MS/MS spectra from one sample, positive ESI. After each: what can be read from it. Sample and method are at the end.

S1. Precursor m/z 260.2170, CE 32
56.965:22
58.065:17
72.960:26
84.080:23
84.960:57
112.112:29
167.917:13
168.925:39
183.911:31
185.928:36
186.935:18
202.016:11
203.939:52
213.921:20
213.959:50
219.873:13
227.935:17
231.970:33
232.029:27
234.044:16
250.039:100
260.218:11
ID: Fragments with one fitting formula: 112.112 C7H14N+, 58.065 C3H8N+. No formula scored well. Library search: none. The spectrum may be mixed. Retention 7.9 min.

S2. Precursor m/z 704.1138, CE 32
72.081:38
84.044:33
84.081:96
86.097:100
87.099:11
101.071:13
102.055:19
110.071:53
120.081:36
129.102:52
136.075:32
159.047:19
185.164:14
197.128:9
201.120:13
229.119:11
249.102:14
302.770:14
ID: Fragments with one fitting formula: 120.081 C8H10N+, 110.071 C5H8N3+, 102.055 C4H8NO2+, 101.071 C4H9N2O+, 86.097 C5H12N+, 84.081 C5H10N+, 84.044 C4H6NO+, 72.081 C4H10N+. Often a marker: 120.081 (phenylalanine immonium), 110.071 (histidine immonium), 86.097 (leucine or isoleucine immonium); isomers are possible. No formula scored well. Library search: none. Retention 7.9 min.

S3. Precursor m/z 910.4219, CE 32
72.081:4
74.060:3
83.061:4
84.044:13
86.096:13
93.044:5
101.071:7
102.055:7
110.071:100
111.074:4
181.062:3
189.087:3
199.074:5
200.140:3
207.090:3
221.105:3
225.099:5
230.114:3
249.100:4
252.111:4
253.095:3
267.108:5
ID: Fragments with one fitting formula: 110.071 C5H8N3+, 102.055 C4H8NO2+, 101.071 C4H9N2O+, 86.096 C5H12N+, 84.044 C4H6NO+. Often a marker: 110.071 (histidine immonium); isomers are possible. No formula scored well. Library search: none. The spectrum may be mixed. Retention 7.9 min.

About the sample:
Sample origin: Homo sapiens
MS platform: Thermo Q Exactive HF-X Orbitrap
Run details: material: seminal plasma; birth outcome: Not-live birth; clinical group: low semen quality; seminal quality: LSQ; chromatography: Reversed phase; Acquity UPLC HSS T3 C18 (100 x 2.1mm, 1.8um)
Study: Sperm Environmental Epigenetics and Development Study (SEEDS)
